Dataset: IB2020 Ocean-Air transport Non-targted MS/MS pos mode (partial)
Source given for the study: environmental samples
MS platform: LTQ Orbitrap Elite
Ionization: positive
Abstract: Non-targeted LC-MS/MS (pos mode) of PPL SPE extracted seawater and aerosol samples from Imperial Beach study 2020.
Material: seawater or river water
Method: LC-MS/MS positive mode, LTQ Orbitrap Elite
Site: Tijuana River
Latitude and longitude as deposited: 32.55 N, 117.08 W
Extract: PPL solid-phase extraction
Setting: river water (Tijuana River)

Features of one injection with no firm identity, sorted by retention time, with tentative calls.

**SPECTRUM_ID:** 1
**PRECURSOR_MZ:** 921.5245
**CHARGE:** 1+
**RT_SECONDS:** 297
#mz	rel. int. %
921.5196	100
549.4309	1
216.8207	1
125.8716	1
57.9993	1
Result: Ion formula probably C40H82NaO21+. This scan alone may not settle the call.

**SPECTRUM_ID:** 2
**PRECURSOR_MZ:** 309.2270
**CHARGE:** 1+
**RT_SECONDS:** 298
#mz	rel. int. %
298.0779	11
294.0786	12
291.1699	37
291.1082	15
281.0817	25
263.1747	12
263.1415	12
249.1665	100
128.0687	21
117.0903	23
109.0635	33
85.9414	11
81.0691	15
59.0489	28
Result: The ion is C15H33O6+. This scan alone may not settle the call.

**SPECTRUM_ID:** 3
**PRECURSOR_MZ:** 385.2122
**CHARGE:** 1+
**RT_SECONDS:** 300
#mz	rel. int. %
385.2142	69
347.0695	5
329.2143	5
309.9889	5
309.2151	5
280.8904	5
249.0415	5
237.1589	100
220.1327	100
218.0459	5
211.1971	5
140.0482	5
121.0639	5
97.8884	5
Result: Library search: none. Tentative formulas, best first: C22H29N2O4+ 0.65. The first would be C22H28N2O4 as [M+H]+. Under C22H29N2O4+: fragment formulas: 237.1589 C13H21N2O2+, 220.1327 C13H18NO2+, 140.0482 C10H6N+, 121.0639 C8H9O+.

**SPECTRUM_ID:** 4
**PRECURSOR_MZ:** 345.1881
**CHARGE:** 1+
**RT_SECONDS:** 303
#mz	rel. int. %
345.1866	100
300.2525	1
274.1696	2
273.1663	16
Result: Likely formula C15H30O7 ([M+Na]+, ion C15H30NaO7+). This scan alone may not settle the call. (p = 0.75).
Structure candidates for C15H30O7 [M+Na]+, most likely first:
- CCCCOCCOCCOCCOCCOCCC(=O)O: 38%
- other: 62%
Peak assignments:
- 345.1866: C15H30NaO7+ (precursor)
- 273.1663: C12H26NaO5+ (C3H4O2 lost)

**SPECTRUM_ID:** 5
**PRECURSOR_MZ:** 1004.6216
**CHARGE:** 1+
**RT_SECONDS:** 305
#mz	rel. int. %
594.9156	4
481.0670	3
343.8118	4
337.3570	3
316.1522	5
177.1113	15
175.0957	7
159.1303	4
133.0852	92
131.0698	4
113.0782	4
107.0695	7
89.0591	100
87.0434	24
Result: [M+NH4]+ of C44H90O23, probably OCCOCCOCCOCCOCCOCCOCCOCCOCCOCCOCCOCCOCCOCCOCCOCCOCCOCCOCCOCCOCCOCCO. Likely class: Organooxygen compounds. (p = 0.74).
Structure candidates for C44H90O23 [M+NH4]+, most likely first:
- OCCOCCOCCOCCOCCOCCOCCOCCOCCOCCOCCOCCOCCOCCOCCOCCOCCOCCOCCOCCOCCOCCO: 74%
- other: 26%
Peak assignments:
- 316.1522: C18H22NO4+
- 177.1113: C8H17O4+ (piece *CCOCCOCCOCCO)
- 175.0957: C8H15O4+
- 133.0852: C6H13O3+ (piece *CCOCCOCCO)
- 107.0695: C4H11O3+ (piece *OCCOCCO)
- 89.0591: C4H9O2+ (piece *CCOCCO)
- 87.0434: C4H7O2+

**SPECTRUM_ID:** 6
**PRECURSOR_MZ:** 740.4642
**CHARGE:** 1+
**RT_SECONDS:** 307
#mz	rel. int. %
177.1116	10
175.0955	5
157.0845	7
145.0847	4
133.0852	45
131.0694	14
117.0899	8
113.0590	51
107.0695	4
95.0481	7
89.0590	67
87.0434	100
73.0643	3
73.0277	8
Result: Tentatively HO-PEG16-OH, OCCOCCOCCOCCOCCOCCOCCOCCOCCOCCOCCOCCOCCOCCOCCOCCO (C32H66O17, [M+NH4]+). Likely class: Organooxygen compounds. (p = 0.60).
Structure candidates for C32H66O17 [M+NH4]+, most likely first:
- HO-PEG16-OH, OCCOCCOCCOCCOCCOCCOCCOCCOCCOCCOCCOCCOCCOCCOCCOCCO: 60%
- CCOC(O)COCCOCCOCCOCCOCCOCCOCCOCCOCCOCCOCCOCCOCCOCCO: 5%
- other: 35%
Peak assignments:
- 177.1116: C8H17O4+
- 175.0955: C8H15O4+
- 157.0845: C8H13O3+
- 133.0852: C6H13O3+
- 131.0694: C6H11O3+
- 117.0899: C6H13O2+
- 113.0590: C6H9O2+
- 107.0695: C4H11O3+
- 95.0481: C6H7O+
- 89.0590: C4H9O2+
- 87.0434: C4H7O2+
- 73.0277: C3H5O2+

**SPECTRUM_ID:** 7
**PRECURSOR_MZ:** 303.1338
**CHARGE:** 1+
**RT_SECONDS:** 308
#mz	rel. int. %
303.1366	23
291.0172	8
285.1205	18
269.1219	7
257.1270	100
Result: Ion formula probably C16H19N2O4+. (p = 0.72).
Peak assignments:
- 257.1270: C15H17N2O2+ (CH2O2 lost)

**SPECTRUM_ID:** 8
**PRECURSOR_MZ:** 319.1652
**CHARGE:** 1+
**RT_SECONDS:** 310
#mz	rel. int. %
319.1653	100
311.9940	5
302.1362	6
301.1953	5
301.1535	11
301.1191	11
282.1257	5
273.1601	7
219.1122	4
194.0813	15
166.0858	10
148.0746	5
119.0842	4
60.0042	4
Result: Ion formula probably C17H23N2O4+.

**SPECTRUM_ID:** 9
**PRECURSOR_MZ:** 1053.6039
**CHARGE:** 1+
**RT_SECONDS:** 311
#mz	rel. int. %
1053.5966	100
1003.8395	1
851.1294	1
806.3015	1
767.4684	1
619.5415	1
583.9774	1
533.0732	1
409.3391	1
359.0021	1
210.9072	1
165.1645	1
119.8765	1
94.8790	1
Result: Ion formula probably C46H94NaO24+. Another ion of the same compound would help confirm this.

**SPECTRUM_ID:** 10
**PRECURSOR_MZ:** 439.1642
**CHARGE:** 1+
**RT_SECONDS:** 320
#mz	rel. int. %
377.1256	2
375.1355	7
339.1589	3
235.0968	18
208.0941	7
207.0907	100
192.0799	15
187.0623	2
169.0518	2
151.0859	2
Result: Tentatively CC(O)CCc1nc(Cl)c(CO)n1Cc1ccc(-c2ccccc2-c2nn[nH]n2)cc1 or a related isomer (C22H23ClN6O2, [M+H]+). (p = 0.52).
Structure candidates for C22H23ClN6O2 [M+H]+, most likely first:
- CC(O)CCc1nc(Cl)c(CO)n1Cc1ccc(-c2ccccc2-c2nn[nH]n2)cc1: 41%
- CCCC(O)c1nc(Cl)c(CO)n1Cc1ccc(-c2ccccc2-c2nn[nH]n2)cc1: 6%
- other: 53%
Peak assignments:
- 235.0968: C14H11N4+
- 207.0907: C14H11N2+
- 192.0799: C14H10N+

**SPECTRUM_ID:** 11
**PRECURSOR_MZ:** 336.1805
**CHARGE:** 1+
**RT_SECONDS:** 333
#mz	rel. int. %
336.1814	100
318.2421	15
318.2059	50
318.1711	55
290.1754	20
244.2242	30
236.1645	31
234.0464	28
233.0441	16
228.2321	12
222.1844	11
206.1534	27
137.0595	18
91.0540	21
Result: Ion formula probably C18H26NO5+. The call may need more than this one scan.

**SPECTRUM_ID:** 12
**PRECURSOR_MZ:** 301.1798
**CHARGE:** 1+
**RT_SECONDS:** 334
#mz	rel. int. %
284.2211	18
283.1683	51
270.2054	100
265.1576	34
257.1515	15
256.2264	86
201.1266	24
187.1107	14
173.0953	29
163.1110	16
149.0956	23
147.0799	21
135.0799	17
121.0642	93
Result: Likely formula C19H24O3 ([M+H]+, ion C19H25O3+). (p = 0.96).
Peak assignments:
- 283.1683: C19H23O2+ (H2O lost)
- 265.1576: C19H21O+ (2 H2O lost)
- 257.1515: C17H21O2+ (C2H4O lost)
- 201.1266: C14H17O+ (C5H8O2 lost)
- 187.1107: C13H15O+ (C6H10O2 lost)
- 173.0953: C12H13O+ (C7H12O2 lost)
- 163.1110: C11H15O+ (C8H10O2 lost)
- 149.0956: C10H13O+ (C9H12O2 lost)
- 147.0799: C10H11O+ (C9H14O2 lost)
- 135.0799: C9H11O+ (C10H14O2 lost)
- 121.0642: C8H9O+ (C11H16O2 lost)

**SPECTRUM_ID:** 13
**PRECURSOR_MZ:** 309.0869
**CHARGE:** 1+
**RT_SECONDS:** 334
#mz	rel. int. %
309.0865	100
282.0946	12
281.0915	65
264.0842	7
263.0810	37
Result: [M+H]+ of C17H12N2O4, probably Flazin, O=C(O)c1cc2c([nH]c3ccccc32)c(-c2ccc(CO)o2)n1. (p = 0.76).
Structure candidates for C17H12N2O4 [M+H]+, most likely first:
- Flazin, O=C(O)c1cc2c([nH]c3ccccc32)c(-c2ccc(CO)o2)n1: 76%
- other: 24%
Peak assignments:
- 309.0865: C17H13N2O4+ (precursor)
- 281.0915: C16H13N2O3+ (CO lost)
- 263.0810: C16H11N2O2+ (CH2O2 lost)

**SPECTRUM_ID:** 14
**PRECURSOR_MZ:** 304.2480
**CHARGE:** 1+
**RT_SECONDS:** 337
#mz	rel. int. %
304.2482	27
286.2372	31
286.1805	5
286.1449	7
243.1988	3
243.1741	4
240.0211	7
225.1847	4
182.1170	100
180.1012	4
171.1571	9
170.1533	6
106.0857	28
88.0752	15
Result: Ion formula probably C16H34NO4+.

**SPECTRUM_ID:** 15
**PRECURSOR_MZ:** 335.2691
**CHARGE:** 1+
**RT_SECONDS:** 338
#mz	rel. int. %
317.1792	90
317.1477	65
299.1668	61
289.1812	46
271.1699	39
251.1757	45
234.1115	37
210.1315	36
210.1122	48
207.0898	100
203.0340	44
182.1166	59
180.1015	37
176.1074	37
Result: The ion is C20H35N2O2+. This scan alone may not settle the call.
